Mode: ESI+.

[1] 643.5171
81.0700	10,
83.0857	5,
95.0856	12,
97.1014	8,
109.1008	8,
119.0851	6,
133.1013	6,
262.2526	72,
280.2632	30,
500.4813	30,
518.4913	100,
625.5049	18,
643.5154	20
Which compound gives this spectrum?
Likely formula C36H71N2O5P ([M+H]+, ion C36H72N2O5P+). Confidence 0.73. RT = 1104 s.
Peaks:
  81.0700 = C6H9+
  83.0857 = C6H11+
  95.0856 = C7H11+
  97.1014 = C7H13+
  109.1008 = C8H13+
  119.0851 = C9H11+
  133.1013 = C10H13+
  262.2526 = C18H32N+
  280.2632 = C18H34NO+
  500.4813 = C34H62NO+
  518.4913 = C34H64NO2+
  625.5049 = C36H70N2O4P+ (H2O lost)
  643.5154 = C36H72N2O5P+ (precursor)
Candidates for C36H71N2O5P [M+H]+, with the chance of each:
  CCCCCCCCCC=CCCC=CC(O)C(COP(=O)(O)CCN)NC(=O)CCCCCCCCCCCCCCC: 57%
  something else: 43%

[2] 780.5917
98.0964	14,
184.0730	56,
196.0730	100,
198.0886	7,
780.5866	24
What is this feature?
Best ion formula, uncertain: C45H83NO7P+. Confidence 0.89. RT = 1114 s.
Peaks:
  98.0964 = C6H12N+
  196.0730 = C6H15NO4P+
  198.0886 = C6H17NO4P+
  780.5866 = C45H83NO7P+ (precursor)

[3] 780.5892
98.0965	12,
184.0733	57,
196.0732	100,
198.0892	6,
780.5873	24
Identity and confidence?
Best ion formula, uncertain: C45H83NO7P+. Confidence 0.89. RT = 1117 s.
Peaks:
  98.0965 = C6H12N+
  196.0732 = C6H15NO4P+
  198.0892 = C6H17NO4P+
  780.5873 = C45H83NO7P+ (precursor)

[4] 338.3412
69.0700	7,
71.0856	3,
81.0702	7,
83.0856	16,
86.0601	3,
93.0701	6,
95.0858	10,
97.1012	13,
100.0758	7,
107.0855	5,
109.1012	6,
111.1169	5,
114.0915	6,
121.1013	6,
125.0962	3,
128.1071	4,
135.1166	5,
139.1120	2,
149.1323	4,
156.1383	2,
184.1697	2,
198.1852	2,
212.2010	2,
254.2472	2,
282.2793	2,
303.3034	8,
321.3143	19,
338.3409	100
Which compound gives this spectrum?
Likely formula C22H43NO ([M+H]+, ion C22H44NO+). Confidence 0.94. RT = 1120 s.
Peaks:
  69.0700 = C5H9+
  71.0856 = C5H11+
  81.0702 = C6H9+
  83.0856 = C6H11+
  86.0601 = C4H8NO+
  93.0701 = C7H9+
  95.0858 = C7H11+
  97.1012 = C7H13+
  100.0758 = C5H10NO+
  107.0855 = C8H11+
  109.1012 = C8H13+
  111.1169 = C8H15+
  114.0915 = C6H12NO+
  121.1013 = C9H13+
  125.0962 = C8H13O+
  128.1071 = C7H14NO+
  135.1166 = C10H15+
  139.1120 = C9H15O+
  149.1323 = C11H17+
  156.1383 = C9H18NO+
  184.1697 = C11H22NO+
  198.1852 = C12H24NO+
  212.2010 = C13H26NO+
  254.2472 = C16H32NO+ (C6H12 lost)
  282.2793 = C18H36NO+ (C4H8 lost)
  303.3034 = C22H39+ (H2O + NH3 lost)
  321.3143 = C22H41O+ (NH3 lost)
  338.3409 = C22H44NO+ (precursor)

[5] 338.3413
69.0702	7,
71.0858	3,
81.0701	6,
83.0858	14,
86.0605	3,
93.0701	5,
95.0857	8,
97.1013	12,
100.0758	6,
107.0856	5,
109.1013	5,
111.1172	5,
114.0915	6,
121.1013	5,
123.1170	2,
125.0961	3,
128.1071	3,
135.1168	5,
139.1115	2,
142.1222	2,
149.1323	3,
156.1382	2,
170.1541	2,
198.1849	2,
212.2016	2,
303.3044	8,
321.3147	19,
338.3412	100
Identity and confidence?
Likely formula C22H43NO ([M+H]+, ion C22H44NO+). Confidence 0.95. RT = 1121 s.
Peaks:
  69.0702 = C5H9+
  71.0858 = C5H11+
  81.0701 = C6H9+
  83.0858 = C6H11+
  86.0605 = C4H8NO+
  93.0701 = C7H9+
  95.0857 = C7H11+
  97.1013 = C7H13+
  100.0758 = C5H10NO+
  107.0856 = C8H11+
  109.1013 = C8H13+
  111.1172 = C8H15+
  114.0915 = C6H12NO+
  121.1013 = C9H13+
  123.1170 = C9H15+
  125.0961 = C8H13O+
  128.1071 = C7H14NO+
  135.1168 = C10H15+
  139.1115 = C9H15O+
  142.1222 = C8H16NO+
  149.1323 = C11H17+
  156.1382 = C9H18NO+
  170.1541 = C10H20NO+
  198.1849 = C12H24NO+
  212.2016 = C13H26NO+
  303.3044 = C22H39+ (H2O + NH3 lost)
  321.3147 = C22H41O+ (NH3 lost)
  338.3412 = C22H44NO+ (precursor)

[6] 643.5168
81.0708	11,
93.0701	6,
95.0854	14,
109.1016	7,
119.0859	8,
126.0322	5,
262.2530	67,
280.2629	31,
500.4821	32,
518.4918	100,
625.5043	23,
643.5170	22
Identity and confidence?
Likely formula C36H71N2O5P ([M+H]+, ion C36H72N2O5P+). Confidence 0.73. RT = 1133 s.
Peaks:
  81.0708 = C6H9+
  93.0701 = C7H9+
  95.0854 = C7H11+
  109.1016 = C8H13+
  119.0859 = C9H11+
  126.0322 = C2H9NO3P+
  262.2530 = C18H32N+
  280.2629 = C18H34NO+
  500.4821 = C34H62NO+
  518.4918 = C34H64NO2+
  625.5043 = C36H70N2O4P+ (H2O lost)
  643.5170 = C36H72N2O5P+ (precursor)
Candidates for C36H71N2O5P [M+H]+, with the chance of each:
  CCCCCCCCCC=CCCC=CC(O)C(COP(=O)(O)CCN)NC(=O)CCCCCCCCCCCCCCC: 57%
  something else: 43%

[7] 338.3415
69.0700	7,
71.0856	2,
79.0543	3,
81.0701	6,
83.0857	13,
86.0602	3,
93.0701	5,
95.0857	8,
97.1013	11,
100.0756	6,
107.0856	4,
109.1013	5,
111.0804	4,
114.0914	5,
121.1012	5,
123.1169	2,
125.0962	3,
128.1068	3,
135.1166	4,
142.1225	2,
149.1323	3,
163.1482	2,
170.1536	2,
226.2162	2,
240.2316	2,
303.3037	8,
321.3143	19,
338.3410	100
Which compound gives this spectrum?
Likely formula C22H43NO ([M+H]+, ion C22H44NO+). Confidence 0.95. RT = 1135 s.
Peaks:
  69.0700 = C5H9+
  71.0856 = C5H11+
  79.0543 = C6H7+
  81.0701 = C6H9+
  83.0857 = C6H11+
  86.0602 = C4H8NO+
  93.0701 = C7H9+
  95.0857 = C7H11+
  97.1013 = C7H13+
  100.0756 = C5H10NO+
  107.0856 = C8H11+
  109.1013 = C8H13+
  111.0804 = C7H11O+
  114.0914 = C6H12NO+
  121.1012 = C9H13+
  123.1169 = C9H15+
  125.0962 = C8H13O+
  128.1068 = C7H14NO+
  135.1166 = C10H15+
  142.1225 = C8H16NO+
  149.1323 = C11H17+
  163.1482 = C12H19+
  170.1536 = C10H20NO+
  226.2162 = C14H28NO+
  240.2316 = C15H30NO+ (C7H14 lost)
  303.3037 = C22H39+ (H2O + NH3 lost)
  321.3143 = C22H41O+ (NH3 lost)
  338.3410 = C22H44NO+ (precursor)

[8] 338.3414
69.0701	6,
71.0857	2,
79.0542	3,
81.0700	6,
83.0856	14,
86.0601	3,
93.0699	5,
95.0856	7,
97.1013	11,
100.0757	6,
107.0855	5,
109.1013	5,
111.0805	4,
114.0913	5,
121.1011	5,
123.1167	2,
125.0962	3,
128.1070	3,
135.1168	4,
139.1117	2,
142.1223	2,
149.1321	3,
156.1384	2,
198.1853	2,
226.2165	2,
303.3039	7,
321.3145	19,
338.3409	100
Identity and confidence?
Likely formula C22H43NO ([M+H]+, ion C22H44NO+). Confidence 0.96. RT = 1137 s.
Peaks:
  69.0701 = C5H9+
  71.0857 = C5H11+
  79.0542 = C6H7+
  81.0700 = C6H9+
  83.0856 = C6H11+
  86.0601 = C4H8NO+
  93.0699 = C7H9+
  95.0856 = C7H11+
  97.1013 = C7H13+
  100.0757 = C5H10NO+
  107.0855 = C8H11+
  109.1013 = C8H13+
  111.0805 = C7H11O+
  114.0913 = C6H12NO+
  121.1011 = C9H13+
  123.1167 = C9H15+
  125.0962 = C8H13O+
  128.1070 = C7H14NO+
  135.1168 = C10H15+
  139.1117 = C9H15O+
  142.1223 = C8H16NO+
  149.1321 = C11H17+
  156.1384 = C9H18NO+
  198.1853 = C12H24NO+
  226.2165 = C14H28NO+
  303.3039 = C22H39+ (H2O + NH3 lost)
  321.3145 = C22H41O+ (NH3 lost)
  338.3409 = C22H44NO+ (precursor)

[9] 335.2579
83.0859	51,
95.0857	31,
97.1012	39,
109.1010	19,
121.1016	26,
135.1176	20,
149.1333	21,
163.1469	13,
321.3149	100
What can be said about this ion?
Ion formula C21H35O3+; adduct and structure open. This scan alone may not settle the call. Confidence 0.98. RT = 1141 s.
Peaks:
  83.0859 = C6H11+
  95.0857 = C7H11+
  97.1012 = C7H13+
  109.1010 = C8H13+
  121.1016 = C9H13+
  135.1176 = C10H15+
  149.1333 = C11H17+
Candidates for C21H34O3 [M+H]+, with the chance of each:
  3-[(Z)-hexadec-7-enyl]-4-methylfuran-2,5-dione, CCCCCCCCC=CCCCCCCC1=C(C)C(=O)OC1=O: 6%
  CCCC(C)CC(C)CC(C)C=C(C)c1oc(=O)c(C)c(O)c1C: 5%
  something else: 89%

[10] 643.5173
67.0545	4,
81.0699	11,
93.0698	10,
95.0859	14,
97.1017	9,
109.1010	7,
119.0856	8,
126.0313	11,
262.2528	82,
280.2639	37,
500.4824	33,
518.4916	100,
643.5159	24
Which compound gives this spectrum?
Likely formula C36H71N2O5P ([M+H]+, ion C36H72N2O5P+). Confidence 0.72. RT = 1157 s.
Peaks:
  67.0545 = C5H7+
  81.0699 = C6H9+
  93.0698 = C7H9+
  95.0859 = C7H11+
  97.1017 = C7H13+
  109.1010 = C8H13+
  119.0856 = C9H11+
  126.0313 = C2H9NO3P+
  262.2528 = C18H32N+
  280.2639 = C18H34NO+
  500.4824 = C34H62NO+
  518.4916 = C34H64NO2+
  643.5159 = C36H72N2O5P+ (precursor)
Candidates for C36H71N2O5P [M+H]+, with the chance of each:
  CCCCCCCCCC=CCCC=CC(O)C(COP(=O)(O)CCN)NC(=O)CCCCCCCCCCCCCCC: 57%
  something else: 43%

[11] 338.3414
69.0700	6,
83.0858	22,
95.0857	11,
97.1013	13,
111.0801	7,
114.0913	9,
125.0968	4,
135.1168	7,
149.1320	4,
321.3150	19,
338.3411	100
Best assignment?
Tentatively the lipid FA 22:1 amide (C22H43NO, [M+H]+). Confidence 0.52. RT = 1167 s.
Peaks:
  69.0700 = C5H9+
  83.0858 = C6H11+
  95.0857 = C7H11+
  97.1013 = C7H13+
  111.0801 = C7H11O+
  114.0913 = C6H12NO+
  125.0968 = C8H13O+
  135.1168 = C10H15+
  149.1320 = C11H17+
  321.3150 = C22H41O+ (NH3 lost)
  338.3411 = C22H44NO+ (precursor)

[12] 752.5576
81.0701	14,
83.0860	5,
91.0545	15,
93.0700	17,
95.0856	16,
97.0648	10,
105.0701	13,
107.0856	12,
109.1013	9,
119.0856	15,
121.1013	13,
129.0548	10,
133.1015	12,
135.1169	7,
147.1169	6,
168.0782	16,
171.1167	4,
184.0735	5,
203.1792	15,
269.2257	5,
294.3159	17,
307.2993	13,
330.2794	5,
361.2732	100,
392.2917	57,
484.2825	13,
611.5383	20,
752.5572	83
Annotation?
Likely formula C43H78NO7P ([M+H]+, ion C43H79NO7P+). Confidence 0.98. RT = 1167 s.
Peaks:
  81.0701 = C6H9+
  83.0860 = C6H11+
  91.0545 = C7H7+
  93.0700 = C7H9+
  95.0856 = C7H11+
  97.0648 = C6H9O+
  105.0701 = C8H9+
  107.0856 = C8H11+
  109.1013 = C8H13+
  119.0856 = C9H11+
  121.1013 = C9H13+
  129.0548 = C6H9O3+
  133.1015 = C10H13+
  135.1169 = C10H15+
  147.1169 = C11H15+
  168.0782 = C5H15NO3P+
  171.1167 = C13H15+
  203.1792 = C15H23+
  269.2257 = C20H29+
  294.3159 = C20H40N+
  307.2993 = C21H39O+
  330.2794 = C22H36NO+
  361.2732 = C23H37O3+
  392.2917 = C20H43NO4P+
  484.2825 = C25H43NO6P+
  611.5383 = C41H71O3+
  752.5572 = C43H79NO7P+ (precursor)

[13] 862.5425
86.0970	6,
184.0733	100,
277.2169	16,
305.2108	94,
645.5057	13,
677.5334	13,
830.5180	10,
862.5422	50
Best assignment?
Precursor loses CH4O to 830.5180. By mass alone: 86.0970 C5H12N+. RT = 1173 s

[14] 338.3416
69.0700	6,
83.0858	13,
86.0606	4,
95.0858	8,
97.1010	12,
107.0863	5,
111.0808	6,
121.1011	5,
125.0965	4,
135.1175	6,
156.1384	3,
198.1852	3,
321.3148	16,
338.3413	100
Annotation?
Tentatively the lipid FA 22:1 amide (C22H43NO, [M+H]+). Confidence 0.54. RT = 1178 s.
Peaks:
  69.0700 = C5H9+
  83.0858 = C6H11+
  86.0606 = C4H8NO+
  95.0858 = C7H11+
  97.1010 = C7H13+
  107.0863 = C8H11+
  111.0808 = C7H11O+
  121.1011 = C9H13+
  125.0965 = C8H13O+
  135.1175 = C10H15+
  156.1384 = C9H18NO+
  198.1852 = C12H24NO+
  321.3148 = C22H41O+ (NH3 lost)
  338.3413 = C22H44NO+ (precursor)

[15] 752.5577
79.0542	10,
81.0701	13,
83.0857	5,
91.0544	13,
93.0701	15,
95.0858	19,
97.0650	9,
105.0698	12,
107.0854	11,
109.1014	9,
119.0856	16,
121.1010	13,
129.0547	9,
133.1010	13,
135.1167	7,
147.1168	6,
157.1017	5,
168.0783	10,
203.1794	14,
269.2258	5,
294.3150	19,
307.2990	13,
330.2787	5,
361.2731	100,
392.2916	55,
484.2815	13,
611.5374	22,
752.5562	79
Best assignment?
Likely formula C43H78NO7P ([M+H]+, ion C43H79NO7P+). Class: Glycerophospholipids. Confidence 0.98. RT = 1180 s.
Peaks:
  79.0542 = C6H7+
  81.0701 = C6H9+
  83.0857 = C6H11+
  91.0544 = C7H7+
  93.0701 = C7H9+
  95.0858 = C7H11+
  97.0650 = C6H9O+
  105.0698 = C8H9+
  107.0854 = C8H11+
  109.1014 = C8H13+
  119.0856 = C9H11+
  121.1010 = C9H13+
  129.0547 = C6H9O3+
  133.1010 = C10H13+
  135.1167 = C10H15+
  147.1168 = C11H15+
  157.1017 = C12H13+
  168.0783 = C5H15NO3P+
  203.1794 = C15H23+
  269.2258 = C20H29+
  294.3150 = C20H40N+
  307.2990 = C21H39O+
  330.2787 = C22H36NO+
  361.2731 = C23H37O3+
  392.2916 = C20H43NO4P+
  484.2815 = C25H43NO6P+
  611.5374 = C41H71O3+
  752.5562 = C43H79NO7P+ (precursor)

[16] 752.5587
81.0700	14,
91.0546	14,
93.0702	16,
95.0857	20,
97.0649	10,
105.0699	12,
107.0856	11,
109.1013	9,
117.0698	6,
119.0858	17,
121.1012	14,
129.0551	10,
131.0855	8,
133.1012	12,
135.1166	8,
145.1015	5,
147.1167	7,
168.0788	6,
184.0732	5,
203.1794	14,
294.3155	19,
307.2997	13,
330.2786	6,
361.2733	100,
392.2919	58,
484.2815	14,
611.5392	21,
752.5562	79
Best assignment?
Likely the lipid PE O-38:5 (C43H78NO7P, [M+H]+). Confidence 0.88. RT = 1194 s.
Peaks:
  81.0700 = C6H9+
  91.0546 = C7H7+
  93.0702 = C7H9+
  95.0857 = C7H11+
  97.0649 = C6H9O+
  105.0699 = C8H9+
  107.0856 = C8H11+
  109.1013 = C8H13+
  117.0698 = C9H9+
  119.0858 = C9H11+
  121.1012 = C9H13+
  129.0551 = C6H9O3+
  131.0855 = C10H11+
  133.1012 = C10H13+
  135.1166 = C10H15+
  145.1015 = C11H13+
  147.1167 = C11H15+
  168.0788 = C5H15NO3P+
  203.1794 = C15H23+
  294.3155 = C20H40N+
  307.2997 = C21H39O+
  330.2786 = C22H36NO+
  361.2733 = C23H37O3+
  392.2919 = C20H43NO4P+
  484.2815 = C25H43NO6P+
  611.5392 = C41H71O3+
  752.5562 = C43H79NO7P+ (precursor)

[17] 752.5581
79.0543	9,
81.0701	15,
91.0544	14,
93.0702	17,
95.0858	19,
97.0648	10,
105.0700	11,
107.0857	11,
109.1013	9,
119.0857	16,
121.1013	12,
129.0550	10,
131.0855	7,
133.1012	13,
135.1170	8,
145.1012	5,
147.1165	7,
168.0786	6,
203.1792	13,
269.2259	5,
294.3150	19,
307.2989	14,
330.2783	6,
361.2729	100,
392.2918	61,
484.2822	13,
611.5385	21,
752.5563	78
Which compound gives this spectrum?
Likely formula C43H78NO7P ([M+H]+, ion C43H79NO7P+). Confidence 0.99. RT = 1196 s.
Peaks:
  79.0543 = C6H7+
  81.0701 = C6H9+
  91.0544 = C7H7+
  93.0702 = C7H9+
  95.0858 = C7H11+
  97.0648 = C6H9O+
  105.0700 = C8H9+
  107.0857 = C8H11+
  109.1013 = C8H13+
  119.0857 = C9H11+
  121.1013 = C9H13+
  129.0550 = C6H9O3+
  131.0855 = C10H11+
  133.1012 = C10H13+
  135.1170 = C10H15+
  145.1012 = C11H13+
  147.1165 = C11H15+
  168.0786 = C5H15NO3P+
  203.1792 = C15H23+
  269.2259 = C20H29+
  294.3150 = C20H40N+
  307.2989 = C21H39O+
  330.2783 = C22H36NO+
  361.2729 = C23H37O3+
  392.2918 = C20H43NO4P+
  484.2822 = C25H43NO6P+
  611.5385 = C41H71O3+
  752.5563 = C43H79NO7P+ (precursor)

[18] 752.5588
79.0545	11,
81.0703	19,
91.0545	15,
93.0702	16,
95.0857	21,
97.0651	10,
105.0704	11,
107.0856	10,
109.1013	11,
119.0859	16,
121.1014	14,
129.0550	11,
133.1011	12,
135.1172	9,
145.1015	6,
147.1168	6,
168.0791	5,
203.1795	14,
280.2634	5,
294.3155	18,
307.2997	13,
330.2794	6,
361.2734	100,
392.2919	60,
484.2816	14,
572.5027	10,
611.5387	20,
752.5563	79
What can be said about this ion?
Likely formula C43H78NO7P ([M+H]+, ion C43H79NO7P+). Confidence 0.98. RT = 1210 s.
Peaks:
  79.0545 = C6H7+
  81.0703 = C6H9+
  91.0545 = C7H7+
  93.0702 = C7H9+
  95.0857 = C7H11+
  97.0651 = C6H9O+
  105.0704 = C8H9+
  107.0856 = C8H11+
  109.1013 = C8H13+
  119.0859 = C9H11+
  121.1014 = C9H13+
  129.0550 = C6H9O3+
  133.1011 = C10H13+
  135.1172 = C10H15+
  145.1015 = C11H13+
  147.1168 = C11H15+
  168.0791 = C5H15NO3P+
  203.1795 = C15H23+
  280.2634 = C18H34NO+
  294.3155 = C20H40N+
  307.2997 = C21H39O+
  330.2794 = C22H36NO+
  361.2734 = C23H37O3+
  392.2919 = C20H43NO4P+
  484.2816 = C25H43NO6P+
  572.5027 = C37H66NO3+
  611.5387 = C41H71O3+
  752.5563 = C43H79NO7P+ (precursor)

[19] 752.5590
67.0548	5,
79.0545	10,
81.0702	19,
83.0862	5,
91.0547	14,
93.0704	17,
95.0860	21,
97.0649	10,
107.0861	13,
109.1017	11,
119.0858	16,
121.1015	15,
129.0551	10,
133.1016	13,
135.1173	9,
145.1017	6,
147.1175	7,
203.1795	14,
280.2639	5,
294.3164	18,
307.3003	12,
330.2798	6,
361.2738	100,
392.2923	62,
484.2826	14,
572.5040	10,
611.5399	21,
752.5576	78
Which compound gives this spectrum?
Likely formula C43H78NO7P ([M+H]+, ion C43H79NO7P+). Class: Glycerophospholipids. Confidence 0.91. RT = 1211 s.
Peaks:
  67.0548 = C5H7+
  79.0545 = C6H7+
  81.0702 = C6H9+
  83.0862 = C6H11+
  91.0547 = C7H7+
  93.0704 = C7H9+
  95.0860 = C7H11+
  97.0649 = C6H9O+
  107.0861 = C8H11+
  109.1017 = C8H13+
  119.0858 = C9H11+
  121.1015 = C9H13+
  129.0551 = C6H9O3+
  133.1016 = C10H13+
  135.1173 = C10H15+
  145.1017 = C11H13+
  147.1175 = C11H15+
  203.1795 = C15H23+
  280.2639 = C18H34NO+
  294.3164 = C20H40N+
  307.3003 = C21H39O+
  330.2798 = C22H36NO+
  361.2738 = C23H37O3+
  392.2923 = C20H43NO4P+
  484.2826 = C25H43NO6P+
  572.5040 = C37H66NO3+
  611.5399 = C41H71O3+

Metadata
Organism or sample type: Orbicella faveolata
Mass spectrometer: impact II
Preparation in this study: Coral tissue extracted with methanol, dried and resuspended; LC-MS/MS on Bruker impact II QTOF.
Sample metadata: time: Summer; treatment: amoxicillin; setting: ECA; material: coral tissue extract
Dataset: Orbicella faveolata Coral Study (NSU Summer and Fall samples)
